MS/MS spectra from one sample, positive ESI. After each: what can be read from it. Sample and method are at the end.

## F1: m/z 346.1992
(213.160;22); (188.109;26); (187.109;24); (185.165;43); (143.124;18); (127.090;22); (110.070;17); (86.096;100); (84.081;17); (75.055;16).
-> Ion formula probably C20H28NO4+. This scan alone may not settle the call. Much of the strong signal is not assigned to this ion. Retention 1.4 min.

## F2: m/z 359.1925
(286.175;17) "C13H24N3O4+ (loss of C2H3NO2)"; (197.127;11) "C10H17N2O2+ (loss of C5H10N2O4)"; (189.087;100) "C7H13N2O4+ (loss of C8H14N2O2)"; (169.135;10); (169.095;11); (143.118;34) "C7H15N2O+"; (132.102;12) "C6H14NO2+"; (86.097;19) "C5H12N+"; (86.060;45) "C4H8NO+"; (84.080;12) "C5H10N+".
-> Ion formula probably C15H27N4O6+. Retention 1.3 min.
Structure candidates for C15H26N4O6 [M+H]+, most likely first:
CCC(C)C(NC(=O)CNC(=O)CNC(=O)C(C)NC(C)=O)C(=O)O (in silico), p=0.11
other, p=0.89

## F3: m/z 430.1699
(280.119;100) "C14H18NO5+ (loss of C5H10O5)"; (262.106;17) "C14H16NO4+ (loss of C5H12O6)"; (252.128;18); (242.151;12); (234.113;31) "C13H16NO3+ (loss of C6H12O7)"; (189.087;19); (132.082;13); (130.085;13); (120.081;14) "C8H10N+"; (84.081;15) "C5H10N+".
-> Likely formula C19H27NO10 ([M+H]+, ion C19H28NO10+). This scan alone may not settle the call. Retention 1.3 min.

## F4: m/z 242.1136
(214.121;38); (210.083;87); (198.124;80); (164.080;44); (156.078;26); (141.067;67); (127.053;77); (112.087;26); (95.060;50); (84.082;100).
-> Ion formula probably C10H16N3O4+. Retention 1.3 min.

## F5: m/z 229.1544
(229.154;22) "C11H21N2O3+ (precursor)"; (183.149;29) "C10H19N2O+ (loss of CH2O2)"; (181.098;52) "C9H13N2O2+ (loss of C2H8O)"; (153.099;32); (116.070;49) "C5H10NO2+ (loss of C6H11NO)"; (115.094;13); (90.949;14); (86.096;22) "C5H12N+ (loss of C6H9NO3)"; (84.081;77) "C5H10N+ (loss of C6H11NO3)"; (84.045;100) "C4H6NO+ (loss of C7H15NO2)".
-> Ion formula probably C11H21N2O3+. Class: Carboxylic acids and derivatives. Retention 1.4 min.

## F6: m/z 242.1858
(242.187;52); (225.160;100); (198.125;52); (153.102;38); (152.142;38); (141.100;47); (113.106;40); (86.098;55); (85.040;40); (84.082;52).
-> Ion formula probably C12H24N3O2+. Retention 1.3 min.

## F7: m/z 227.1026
(198.127;8); (182.102;17); (181.097;52) "C9H13N2O2+ (loss of CH2O2)"; (152.122;9); (125.069;25); (116.069;21); (105.934;9); (86.096;16) "C5H12N+ (loss of C5H3NO4)"; (84.079;19); (84.044;100) "C4H6NO+ (loss of C6H9NO3)".
-> Likely formula C10H14N2O4 ([M+H]+, ion C10H15N2O4+). Retention 1.5 min.

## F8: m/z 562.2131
(368.179;11); (281.122;35); (280.118;100) "C14H18NO5+"; (264.106;14) "C10H18NO7+"; (262.109;55); (252.124;21) "C13H18NO4+"; (244.097;11) "C14H14NO3+"; (234.112;47) "C13H16NO3+"; (145.092;13); (97.029;12) "C5H5O2+".
-> Ion formula probably C24H36NO14+. This scan alone may not settle the call. Retention 1.3 min.

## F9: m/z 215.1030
(197.098;30); (155.082;30) "C7H11N2O2+ (loss of C2H4O2)"; (127.086;90) "C6H11N2O+ (loss of C3H4O3)"; (125.080;16); (116.070;21) "C5H10NO2+ (loss of C4H5NO2)"; (113.036;29); (110.065;19); (99.092;100) "C5H11N2+ (loss of C4H4O4)"; (85.039;45) "C3H5N2O+ (loss of C6H10O3)"; (84.081;23) "C5H10N+ (loss of C4H5NO4)".
-> Likely formula C9H14N2O4 ([M+H]+, ion C9H15N2O4+). Retention 1.4 min.

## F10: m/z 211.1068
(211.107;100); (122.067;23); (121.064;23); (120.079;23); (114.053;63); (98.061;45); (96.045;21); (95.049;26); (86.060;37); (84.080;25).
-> Ion formula probably C10H15N2O3+. This scan alone may not settle the call. Retention 1.2 min.

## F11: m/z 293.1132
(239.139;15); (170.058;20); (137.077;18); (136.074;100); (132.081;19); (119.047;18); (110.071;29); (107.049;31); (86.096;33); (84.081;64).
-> Ion formula probably C14H17N2O5+. This scan alone may not settle the call. Retention 1.5 min.

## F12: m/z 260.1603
(216.125;19); (197.126;29); (143.116;48); (129.102;12) "C6H13N2O+ (loss of C5H9NO3)"; (114.056;12) "C5H8NO2+ (loss of C6H14N2O2)"; (110.075;11); (87.099;15); (86.096;100) "C5H12N+ (loss of C6H10N2O4)"; (84.081;39) "C5H10N+ (loss of C6H12N2O4)"; (84.044;26) "C4H6NO+ (loss of C7H16N2O3)".
-> Likely formula C11H21N3O4 ([M+H]+, ion C11H22N3O4+). Retention 1.3 min.
Structure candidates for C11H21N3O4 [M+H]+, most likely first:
Gly-Ile-Ala, CCC(C)C(NC(=O)CN)C(=O)NC(C)C(=O)O, p=0.39
other, p=0.61

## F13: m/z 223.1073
(196.079;6); (180.115;10); (121.081;7); (120.080;100) "C8H10N+ (loss of C3H5NO3)"; (110.074;7); (103.056;17); (93.069;9) "C7H9+ (loss of C4H6N2O3)"; (88.038;6); (84.958;6); (84.080;23) "C5H10N+ (loss of C6H5NO3)".
-> Likely formula C11H14N2O3 ([M+H]+, ion C11H15N2O3+). Retention 1.4 min.

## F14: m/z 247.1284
(166.086;66) "C9H12NO2+ (loss of CH7NO3)"; (141.101;54) "C7H13N2O+ (loss of C3H6O4)"; (129.102;27) "C6H13N2O+ (loss of C4H6O4)"; (113.107;38) "C6H13N2+ (loss of C4H6O5)"; (110.072;59); (110.023;64) "C5H4NO2+ (loss of C5H15NO3)"; (88.040;32) "C3H6NO2+ (loss of C7H13NO3)"; (87.056;41) "C3H7N2O+ (loss of C7H12O4)"; (86.096;100) "C5H12N+ (loss of C5H7NO5)"; (84.081;54) "C5H10N+ (loss of C5H9NO5)".
-> [M+H]+ of C10H18N2O5; a weak lead is aspartylleucine, CC(C)CC(NC(=O)C(N)CC(=O)O)C(=O)O or something close to it. Retention 1.3 min.
Structure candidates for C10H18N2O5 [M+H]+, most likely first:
aspartylleucine, CC(C)CC(NC(=O)C(N)CC(=O)O)C(=O)O, p=0.54
Asp-Ile, CCC(C)C(NC(=O)C(N)CC(=O)O)C(=O)O, p=0.04
other, p=0.42

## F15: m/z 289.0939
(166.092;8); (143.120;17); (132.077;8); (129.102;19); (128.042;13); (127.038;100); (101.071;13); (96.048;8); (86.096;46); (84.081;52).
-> Small ions: 101.071 C4H9N2O+, 86.096 C5H12N+, 84.081 C5H10N+. Commonly read as 86.096 (leucine or isoleucine immonium), 84.081 (lysine or pipecolate immonium), though other structures fit. Candidate ion formulas, none certain: C13H13N4O4+ 0.13. Retention 1.4 min.

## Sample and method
Species: Propionibacterium humerusii
Acquired on: maXis
Study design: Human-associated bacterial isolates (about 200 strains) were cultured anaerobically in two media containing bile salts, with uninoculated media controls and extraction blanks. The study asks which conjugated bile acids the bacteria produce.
Time: 72 h anaerobic incubation
Material: bacterial culture
Medium: fecal culture medium with bile salts
Strain: Propionibacterium acnes HL037PA2
Method: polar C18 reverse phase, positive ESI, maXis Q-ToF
Extract: methanol
Study: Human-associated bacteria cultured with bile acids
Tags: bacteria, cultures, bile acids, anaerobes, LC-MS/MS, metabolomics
